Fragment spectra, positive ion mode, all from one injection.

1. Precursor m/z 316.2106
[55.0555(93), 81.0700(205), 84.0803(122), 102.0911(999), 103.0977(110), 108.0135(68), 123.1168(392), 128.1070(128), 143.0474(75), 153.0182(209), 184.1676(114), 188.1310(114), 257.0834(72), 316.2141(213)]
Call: Likely formula C16H29NO5 ([M+H]+, ion C16H30NO5+). This scan alone may not settle the call. Retention time: 4.4 min.
Peak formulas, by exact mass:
- 81.0700 = C6H9+
- 84.0803 = C5H10N+
- 102.0911 = C5H12NO+
- 123.1168 = C9H15+
- 128.1070 = C7H14NO+
- 153.0182 = C7H5O4+
- 316.2141 = C16H30NO5+ (precursor)
Ranked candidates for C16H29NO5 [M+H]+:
- COC(=O)CCC(=O)OCCN1C(C)(C)CC(O)CC1(C)C, p=0.24
- something else, p=0.76

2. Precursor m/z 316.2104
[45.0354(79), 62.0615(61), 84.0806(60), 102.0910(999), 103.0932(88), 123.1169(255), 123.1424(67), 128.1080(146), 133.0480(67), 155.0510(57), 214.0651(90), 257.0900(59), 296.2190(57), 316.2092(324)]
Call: Likely formula C16H29NO5 ([M+H]+, ion C16H30NO5+). This scan alone may not settle the call. Retention time: 4.4 min.
Peak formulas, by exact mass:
- 84.0806 = C5H10N+
- 102.0910 = C5H12NO+
- 123.1169 = C9H15+
- 316.2092 = C16H30NO5+ (precursor)
Ranked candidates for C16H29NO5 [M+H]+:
- COC(=O)CCC(=O)OCCN1C(C)(C)CC(O)CC1(C)C, p=0.24
- something else, p=0.76

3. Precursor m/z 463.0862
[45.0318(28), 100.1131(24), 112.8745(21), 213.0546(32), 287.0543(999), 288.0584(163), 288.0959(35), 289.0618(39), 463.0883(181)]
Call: [M+H]+ of C21H18O12; a weak lead is Scutellarein-7-glucuronide, O=C(O)C1OC(Oc2cc3oc(-c4ccc(O)cc4)cc(=O)c3c(O)c2O)C(O)C(O)C1O or something close to it. Class: Flavonoids. This scan alone may not settle the call. Retention time: 4.4 min.
Peak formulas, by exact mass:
- 287.0543 = C15H11O6+
- 463.0883 = C21H19O12+ (precursor)
Ranked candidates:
- Scutellarein-7-glucuronide, O=C(O)C1OC(Oc2cc3oc(-c4ccc(O)cc4)cc(=O)c3c(O)c2O)C(O)C(O)C1O as [M+H]+, p=0.26
- O=C(O)C1OC(Oc2cc3c(O)cc(O)cc3[o+]c2-c2ccc(O)c(O)c2)C(O)C(O)C1O as [M]+, p=0.12
- O=C(O)C1OC(Oc2cc(O)c3cc(O)c(-c4ccc(O)c(O)c4)[o+]c3c2)C(O)C(O)C1O as [M]+, p=0.07
- O=C(O)C1OC(Oc2cc(-c3[o+]c4cc(O)cc(O)c4cc3O)ccc2O)C(O)C(O)C1O as [M]+, p=0.05
- Luteolin 3'-o-glucuronide, O=C(O)C1OC(Oc2cc(-c3cc(=O)c4c(O)cc(O)cc4o3)ccc2O)C(O)C(O)C1O as [M+H]+, p=0.03
- something else, p=0.47

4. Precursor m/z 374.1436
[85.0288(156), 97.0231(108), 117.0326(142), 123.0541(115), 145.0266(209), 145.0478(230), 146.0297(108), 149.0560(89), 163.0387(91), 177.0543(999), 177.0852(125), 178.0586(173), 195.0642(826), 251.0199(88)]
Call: Likely formula C16H20O9 ([M+NH4]+, ion C16H24NO9+). This scan alone may not settle the call. Retention time: 4.5 min.
Peak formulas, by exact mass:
- 85.0288 = C4H5O2+
- 117.0326 = C8H5O+
- 163.0387 = C9H7O3+
- 177.0543 = C10H9O3+
- 195.0642 = C10H11O4+

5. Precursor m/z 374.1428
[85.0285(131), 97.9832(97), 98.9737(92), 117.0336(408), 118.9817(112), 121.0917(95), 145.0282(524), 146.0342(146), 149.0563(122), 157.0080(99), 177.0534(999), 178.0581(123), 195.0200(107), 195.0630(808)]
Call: Likely formula C16H20O9 ([M+NH4]+, ion C16H24NO9+). This scan alone may not settle the call. Retention time: 4.5 min.
Peak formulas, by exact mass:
- 85.0285 = C4H5O2+
- 117.0336 = C8H5O+
- 145.0282 = C9H5O2+
- 177.0534 = C10H9O3+

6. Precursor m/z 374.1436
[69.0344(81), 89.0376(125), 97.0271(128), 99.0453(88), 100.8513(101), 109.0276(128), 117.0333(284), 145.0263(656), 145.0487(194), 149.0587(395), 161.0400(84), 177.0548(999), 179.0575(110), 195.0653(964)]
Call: [M+NH4]+ of C16H20O9; a weak lead is COc1cc(C=CC(=O)O)ccc1OC1OC(CO)C(O)C(O)C1O or something close to it. Class: Organooxygen compounds. Retention time: 4.5 min.
Peak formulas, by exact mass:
- 89.0376 = C7H5+
- 109.0276 = C6H5O2+
- 117.0333 = C8H5O+
- 145.0487 = C6H9O4+
- 149.0587 = C9H9O2+
- 177.0548 = C10H9O3+
- 195.0653 = C10H11O4+
Ranked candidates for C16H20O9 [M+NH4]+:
- COc1cc(C=CC(=O)O)ccc1OC1OC(CO)C(O)C(O)C1O, p=0.35
- Feruloyl Hexoside, COc1cc(C=CC(=O)OC2OC(CO)C(O)C(O)C2O)ccc1O, p=0.12
- something else, p=0.53

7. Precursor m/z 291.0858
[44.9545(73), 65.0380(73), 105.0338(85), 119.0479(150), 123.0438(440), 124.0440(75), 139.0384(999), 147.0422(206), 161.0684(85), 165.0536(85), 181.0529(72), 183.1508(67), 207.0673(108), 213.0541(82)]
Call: [M+H]+ of C15H14O6; a weak lead is epicatechin, Oc1cc(O)c2c(c1)OC(c1ccc(O)c(O)c1)C(O)C2 or something close to it. This scan alone may not settle the call. Retention time: 4.7 min.
Peak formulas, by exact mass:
- 65.0380 = C5H5+
- 105.0338 = C7H5O+
- 119.0479 = C8H7O+
- 123.0438 = C7H7O2+
- 139.0384 = C7H7O3+
- 165.0536 = C9H9O3+
- 213.0541 = C13H9O3+
Ranked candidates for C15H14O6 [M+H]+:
- epicatechin, Oc1cc(O)c2c(c1)OC(c1ccc(O)c(O)c1)C(O)C2, p=0.18
- 2-(2,3-dihydroxyphenyl)-3,4-dihydro-2H-chromene-3,5,7-triol, Oc1cc(O)c2c(c1)OC(c1cccc(O)c1O)C(O)C2, p=0.04
- 3`,4,4`,5,7-Pentahydroxyflavan, Oc1cc(O)c2c(c1)OC(c1ccc(O)c(O)c1)CC2O, p=0.04
- something else, p=0.74

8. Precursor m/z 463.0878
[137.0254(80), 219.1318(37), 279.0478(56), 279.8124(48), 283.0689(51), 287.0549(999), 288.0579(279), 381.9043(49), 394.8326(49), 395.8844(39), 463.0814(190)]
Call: Composition C21H19O12+; not identified further. This scan alone may not settle the call. Retention time: 4.7 min.
Peak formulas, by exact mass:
- 279.0478 = C13H11O7+
- 287.0549 = C15H11O6+
- 463.0814 = C21H19O12+ (precursor)
Ranked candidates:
- Scutellarein-7-glucuronide, O=C(O)C1OC(Oc2cc3oc(-c4ccc(O)cc4)cc(=O)c3c(O)c2O)C(O)C(O)C1O as [M+H]+, p=0.13
- O=C(O)C1OC(Oc2cc3c(O)cc(O)cc3[o+]c2-c2ccc(O)c(O)c2)C(O)C(O)C1O as [M]+, p=0.05
- Luteolin 7-glucuronide, O=C(O)C1OC(Oc2cc(O)c3c(=O)cc(-c4ccc(O)c(O)c4)oc3c2)C(O)C(O)C1O as [M+H]+, p=0.05
- Luteolin 3'-o-glucuronide, O=C(O)C1OC(Oc2cc(-c3cc(=O)c4c(O)cc(O)cc4o3)ccc2O)C(O)C(O)C1O as [M+H]+, p=0.03
- kaempferol 7-O-glucuronide, O=C(O)C1OC(Oc2cc(O)c3c(=O)c(O)c(-c4ccc(O)cc4)oc3c2)C(O)C(O)C1O as [M+H]+, p=0.03
- something else, p=0.71

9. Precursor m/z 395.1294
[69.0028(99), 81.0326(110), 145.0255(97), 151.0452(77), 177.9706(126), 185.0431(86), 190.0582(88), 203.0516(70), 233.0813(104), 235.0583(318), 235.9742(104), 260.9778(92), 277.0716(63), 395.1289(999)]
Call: Tentative composition C17H24NaO9+. Retention time: 4.8 min.
Peak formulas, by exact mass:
- 81.0326 = C5H5O+
- 145.0255 = C7H6NaO2+
- 185.0431 = C8H9O5+
- 203.0516 = C6H12NaO6+
- 233.0813 = C13H13O4+
- 277.0716 = C14H13O6+
- 395.1289 = C17H24NaO9+ (precursor)

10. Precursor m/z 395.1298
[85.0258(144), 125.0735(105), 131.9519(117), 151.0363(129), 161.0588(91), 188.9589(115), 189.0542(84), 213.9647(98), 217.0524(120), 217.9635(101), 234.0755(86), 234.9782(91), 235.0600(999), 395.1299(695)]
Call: Tentative composition C17H24NaO9+. Retention time: 4.8 min.
Peak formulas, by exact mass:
- 85.0258 = C2H6NaO2+
- 151.0363 = C6H8NaO3+
- 161.0588 = C10H9O2+
- 189.0542 = C11H9O3+
- 235.0600 = C12H11O5+
- 395.1299 = C17H24NaO9+ (precursor)

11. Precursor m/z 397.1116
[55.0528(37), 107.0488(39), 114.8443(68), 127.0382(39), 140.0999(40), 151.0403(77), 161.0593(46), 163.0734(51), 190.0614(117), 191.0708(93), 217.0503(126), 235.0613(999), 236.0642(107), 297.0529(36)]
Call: Neutral losses: C6H10O5 to 235.0613, C6H12O6 to 217.0503. Retention time: 4.9 min.

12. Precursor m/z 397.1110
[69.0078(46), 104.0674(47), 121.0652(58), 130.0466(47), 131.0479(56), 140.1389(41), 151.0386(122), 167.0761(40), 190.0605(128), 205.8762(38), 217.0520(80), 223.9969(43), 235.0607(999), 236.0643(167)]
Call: Neutral losses: C6H10O5 to 235.0607. Small ions: 121.0652 C8H9O+. Retention time: 4.9 min.

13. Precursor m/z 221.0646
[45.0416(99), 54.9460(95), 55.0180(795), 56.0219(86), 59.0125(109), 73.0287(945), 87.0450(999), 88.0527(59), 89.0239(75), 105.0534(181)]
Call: Likely formula C8H12O7 ([M+H]+, ion C8H13O7+). Retention time: 4.9 min.
Peak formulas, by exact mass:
- 55.0180 = C3H3O+
- 59.0125 = C2H3O2+
- 73.0287 = C3H5O2+
- 89.0239 = C3H5O3+
- 105.0534 = C4H9O3+

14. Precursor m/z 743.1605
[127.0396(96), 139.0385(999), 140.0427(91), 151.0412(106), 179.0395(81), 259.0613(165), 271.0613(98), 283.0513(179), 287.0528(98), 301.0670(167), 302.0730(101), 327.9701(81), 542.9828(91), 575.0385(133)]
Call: Tentative composition C35H35O16S+. This scan alone may not settle the call. Retention time: 5.0 min.
Peak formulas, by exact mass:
- 127.0396 = C6H7O3+
- 139.0385 = C7H7O3+
- 151.0412 = C5H11O3S+
- 259.0613 = C11H15O5S+
- 271.0613 = C12H15O5S+
- 301.0670 = C20H13OS+

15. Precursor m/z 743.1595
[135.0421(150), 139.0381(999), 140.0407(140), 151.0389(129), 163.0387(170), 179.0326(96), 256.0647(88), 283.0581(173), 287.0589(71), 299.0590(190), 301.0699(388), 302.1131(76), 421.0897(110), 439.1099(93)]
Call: Tentative composition C36H32NaO16+. This scan alone may not settle the call. Retention time: 5.1 min.
Peak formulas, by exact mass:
- 135.0421 = C6H8NaO2+
- 139.0381 = C7H7O3+
- 151.0389 = C8H7O3+
- 163.0387 = C9H7O3+
- 179.0326 = C9H7O4+
- 287.0589 = C8H15O11+
- 301.0699 = C16H13O6+

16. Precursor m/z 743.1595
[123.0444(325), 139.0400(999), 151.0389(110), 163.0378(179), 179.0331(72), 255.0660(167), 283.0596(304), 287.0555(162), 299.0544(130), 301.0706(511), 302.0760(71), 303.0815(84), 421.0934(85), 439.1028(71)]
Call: Tentative composition C35H35O16S+. This scan alone may not settle the call. Retention time: 5.1 min.
Peak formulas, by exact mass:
- 123.0444 = C7H7O2+
- 151.0389 = C8H7O3+
- 163.0378 = C9H7O3+
- 179.0331 = C9H7O4+
- 255.0660 = C15H11O4+
- 283.0596 = C16H11O5+
- 287.0555 = C15H11O6+
- 299.0544 = C16H11O6+
- 301.0706 = C16H13O6+
- 421.0934 = C20H21O8S+

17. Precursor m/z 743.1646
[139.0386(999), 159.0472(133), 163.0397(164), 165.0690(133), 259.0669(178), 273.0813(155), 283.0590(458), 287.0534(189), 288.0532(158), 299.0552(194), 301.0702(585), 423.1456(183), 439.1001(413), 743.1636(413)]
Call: Tentative composition C35H35O16S+. This scan alone may not settle the call. Retention time: 5.3 min.
Peak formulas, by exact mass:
- 139.0386 = C7H7O3+
- 159.0472 = C7H11O2S+
- 165.0690 = C13H9+
- 259.0669 = C7H15O10+
- 273.0813 = C8H17O10+
- 283.0590 = C16H11O5+
- 299.0552 = C16H11O6+
- 301.0702 = C16H13O6+
- 423.1456 = C21H27O7S+
- 743.1636 = C35H35O16S+ (precursor)

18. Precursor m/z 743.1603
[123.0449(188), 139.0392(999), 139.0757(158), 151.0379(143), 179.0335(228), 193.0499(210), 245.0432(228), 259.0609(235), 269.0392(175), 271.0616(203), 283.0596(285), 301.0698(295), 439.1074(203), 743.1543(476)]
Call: Tentative composition C35H35O16S+. This scan alone may not settle the call. Retention time: 5.3 min.
Peak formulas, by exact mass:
- 139.0392 = C7H7O3+
- 139.0757 = C8H11O2+
- 151.0379 = C8H7O3+
- 179.0335 = C9H7O4+
- 193.0499 = C10H9O4+
- 245.0432 = C13H9O5+
- 259.0609 = C14H11O5+
- 271.0616 = C12H15O5S+
- 283.0596 = C16H11O5+
- 301.0698 = C16H13O6+
- 439.1074 = C16H23O14+
- 743.1543 = C35H35O16S+ (precursor)

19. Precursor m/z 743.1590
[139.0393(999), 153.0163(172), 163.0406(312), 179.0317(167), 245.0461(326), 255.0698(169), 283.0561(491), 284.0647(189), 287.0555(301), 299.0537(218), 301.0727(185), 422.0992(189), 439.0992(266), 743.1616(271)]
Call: Tentative composition C36H32NaO16+. This scan alone may not settle the call. Retention time: 5.3 min.
Peak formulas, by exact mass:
- 139.0393 = C7H7O3+
- 153.0163 = C5H6NaO4+
- 179.0317 = C7H8NaO4+
- 255.0698 = C8H15O9+
- 283.0561 = C14H12NaO5+
- 284.0647 = C14H13NaO5+•
- 287.0555 = C15H11O6+
- 299.0537 = C16H11O6+
- 743.1616 = C36H32NaO16+ (precursor)

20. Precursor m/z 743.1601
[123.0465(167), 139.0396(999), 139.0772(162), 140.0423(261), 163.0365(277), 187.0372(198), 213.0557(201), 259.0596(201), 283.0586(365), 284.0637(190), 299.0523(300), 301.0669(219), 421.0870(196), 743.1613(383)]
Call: Tentative composition C35H35O16S+. This scan alone may not settle the call. Retention time: 5.3 min.
Peak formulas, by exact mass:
- 123.0465 = C4H11O2S+
- 259.0596 = C14H11O5+
- 284.0637 = C20H12S+•
- 301.0669 = C20H13OS+
- 421.0870 = C27H17O3S+
- 743.1613 = C35H35O16S+ (precursor)

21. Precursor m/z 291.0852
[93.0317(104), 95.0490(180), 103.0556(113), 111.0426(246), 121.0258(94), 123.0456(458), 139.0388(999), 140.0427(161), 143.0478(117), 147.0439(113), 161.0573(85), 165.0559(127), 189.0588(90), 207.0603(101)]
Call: [M+H]+ of C15H14O6; a weak lead is epicatechin, Oc1cc(O)c2c(c1)OC(c1ccc(O)c(O)c1)C(O)C2 or something close to it. This scan alone may not settle the call. Retention time: 5.5 min.
Peak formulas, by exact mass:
- 95.0490 = C6H7O+
- 139.0388 = C7H7O3+
- 143.0478 = C10H7O+
- 147.0439 = C9H7O2+
Ranked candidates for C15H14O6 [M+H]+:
- epicatechin, Oc1cc(O)c2c(c1)OC(c1ccc(O)c(O)c1)C(O)C2, p=0.32
- something else, p=0.68

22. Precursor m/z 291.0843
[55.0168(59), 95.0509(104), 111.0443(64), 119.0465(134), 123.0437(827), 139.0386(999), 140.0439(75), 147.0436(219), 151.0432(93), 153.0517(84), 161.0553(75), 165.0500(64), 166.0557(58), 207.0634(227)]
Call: Likely epicatechin, Oc1cc(O)c2c(c1)OC(c1ccc(O)c(O)c1)C(O)C2 (C15H14O6, [M+H]+). Class: Flavonoids. Retention time: 5.8 min.
Peak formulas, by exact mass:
- 55.0168 = C3H3O+
- 111.0443 = C6H7O2+
- 123.0437 = C7H7O2+
- 139.0386 = C7H7O3+
- 147.0436 = C9H7O2+
- 207.0634 = C11H11O4+
Ranked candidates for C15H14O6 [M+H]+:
- epicatechin, Oc1cc(O)c2c(c1)OC(c1ccc(O)c(O)c1)C(O)C2, p=0.80
- something else, p=0.20

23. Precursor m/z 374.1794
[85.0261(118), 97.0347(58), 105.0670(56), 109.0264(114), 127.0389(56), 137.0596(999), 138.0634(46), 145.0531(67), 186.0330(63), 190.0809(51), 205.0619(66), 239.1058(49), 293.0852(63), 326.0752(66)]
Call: Tentative composition C17H28NO8+. This scan alone may not settle the call. Retention time: 5.9 min.
Peak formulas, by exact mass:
- 127.0389 = C6H7O3+
- 137.0596 = C8H9O2+
- 239.1058 = C16H15O2+
Ranked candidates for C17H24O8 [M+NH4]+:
- Zingerone I(2)-glucopyranoside, COc1cc(CCC(C)=O)ccc1OC1OC(CO)C(O)C(O)C1O, p=0.10
- COc1cc(CCC(=O)CC2OC(CO)C(O)C(O)C2O)ccc1O, p=0.03
- something else, p=0.87

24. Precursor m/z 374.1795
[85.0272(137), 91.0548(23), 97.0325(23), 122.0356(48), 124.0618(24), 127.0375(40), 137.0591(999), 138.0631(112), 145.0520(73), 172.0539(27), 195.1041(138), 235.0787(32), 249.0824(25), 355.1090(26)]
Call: [M+NH4]+ of C17H24O8; a weak lead is Zingerone I(2)-glucopyranoside, COc1cc(CCC(C)=O)ccc1OC1OC(CO)C(O)C(O)C1O or something close to it. Class: Organooxygen compounds. Retention time: 5.9 min.
Peak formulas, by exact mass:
- 85.0272 = C4H5O2+
- 137.0591 = C8H9O2+
- 195.1041 = C14H13N+•
Ranked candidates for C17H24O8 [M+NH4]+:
- Zingerone I(2)-glucopyranoside, COc1cc(CCC(C)=O)ccc1OC1OC(CO)C(O)C(O)C1O, p=0.66
- something else, p=0.34

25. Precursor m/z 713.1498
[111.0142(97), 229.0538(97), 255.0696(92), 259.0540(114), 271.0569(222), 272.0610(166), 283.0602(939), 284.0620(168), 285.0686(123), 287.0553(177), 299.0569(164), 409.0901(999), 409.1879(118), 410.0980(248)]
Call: Likely formula C37H28O15 ([M+H]+, ion C37H29O15+). Retention time: 6.0 min.
Peak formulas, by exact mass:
- 229.0538 = C6H13O9+
- 283.0602 = C16H11O5+
- 287.0553 = C15H11O6+
- 409.0901 = C22H17O8+
- 410.0980 = C22H18O8+•

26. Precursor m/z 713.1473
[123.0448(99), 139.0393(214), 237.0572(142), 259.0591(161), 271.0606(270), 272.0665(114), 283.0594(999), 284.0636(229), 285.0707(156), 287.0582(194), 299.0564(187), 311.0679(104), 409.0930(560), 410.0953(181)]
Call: Likely formula C37H28O15 ([M+H]+, ion C37H29O15+). Retention time: 6.0 min.
Peak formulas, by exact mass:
- 139.0393 = C7H7O3+
- 259.0591 = C14H11O5+
- 271.0606 = C15H11O5+
- 283.0594 = C16H11O5+
- 311.0679 = C21H11O3+
- 409.0930 = C22H17O8+

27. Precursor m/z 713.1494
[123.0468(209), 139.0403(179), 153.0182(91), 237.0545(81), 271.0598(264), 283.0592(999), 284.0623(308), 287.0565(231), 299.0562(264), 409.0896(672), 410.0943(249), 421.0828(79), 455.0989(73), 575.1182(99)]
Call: Likely formula C37H28O15 ([M+H]+, ion C37H29O15+). Retention time: 6.1 min.
Peak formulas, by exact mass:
- 153.0182 = C7H5O4+
- 237.0545 = C15H9O3+
- 271.0598 = C15H11O5+
- 283.0592 = C16H11O5+
- 409.0896 = C22H17O8+
- 575.1182 = C30H23O12+

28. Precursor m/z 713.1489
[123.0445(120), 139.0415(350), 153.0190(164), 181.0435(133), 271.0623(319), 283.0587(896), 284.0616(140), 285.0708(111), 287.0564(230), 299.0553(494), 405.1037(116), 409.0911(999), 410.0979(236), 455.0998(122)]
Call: Likely formula C37H28O15 ([M+H]+, ion C37H29O15+). Retention time: 6.1 min.
Peak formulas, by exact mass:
- 123.0445 = C7H7O2+
- 283.0587 = C16H11O5+
- 299.0553 = C16H11O6+
- 409.0911 = C22H17O8+
- 410.0979 = C22H18O8+•

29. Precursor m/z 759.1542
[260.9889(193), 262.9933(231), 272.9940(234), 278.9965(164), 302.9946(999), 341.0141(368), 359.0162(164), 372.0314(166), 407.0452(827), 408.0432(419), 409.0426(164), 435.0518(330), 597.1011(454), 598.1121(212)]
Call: Neutral losses: C6H10O5 to 597.1011, C12H20O10 to 435.0518. Retention time: 6.3 min.

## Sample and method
Organism: Nepenthes x ventrata
Acquired on: Bruker Daltonics maXis series
Treatment: fed Drosophila melanogaster
Extract: polar (methanol buffer)
Material: pitcher tissue
Time: 72 h
Method: concentrated injection, positive mode
Project: MetaboLights MTBLS1783 - GNPS Metabolomics Analysis Reveals Tissue-Specific Metabolite Compositions in Leaf Blade and Traps of Carnivorous Nepenthes Plants.
